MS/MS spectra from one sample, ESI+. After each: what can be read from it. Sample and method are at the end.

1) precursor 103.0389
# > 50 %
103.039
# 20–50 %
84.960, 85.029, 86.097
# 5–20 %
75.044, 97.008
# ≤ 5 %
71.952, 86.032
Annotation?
Losses from the precursor: H2O to 85.029, CO to 75.044. Fragments with one fitting formula: 85.029 C4H5O2+, 75.044 C3H7O2+. No confident formula. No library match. tR 138 s.

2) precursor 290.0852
# > 50 %
290.086 [C10H13N5NaO4+ precursor]
# 5–20 %
84.044 [C4H6NO+], 161.012
# ≤ 5 %
84.081 [C5H10N+], 157.134, 158.044, 174.992, 240.134
What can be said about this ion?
Tentative composition C10H13N5NaO4+. This ion alone may not settle the call. Estimated probability 0.67. tR 138 s.

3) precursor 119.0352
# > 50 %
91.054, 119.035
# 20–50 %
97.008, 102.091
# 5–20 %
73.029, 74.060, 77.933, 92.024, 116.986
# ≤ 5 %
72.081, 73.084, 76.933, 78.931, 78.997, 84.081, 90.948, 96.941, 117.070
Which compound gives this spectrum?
Ion formula C5H3N4+; adduct and structure open. A better scan would help confirm this. tR 139 s.

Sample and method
Organism: Solanum lycopersicum
Instrument: Q Exactive
Method: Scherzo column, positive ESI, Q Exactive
Material: Seedling
Extract: methanol-water (1:1)
Time: 1 days post planting
Title: Tomato Endophyte Positive Mode
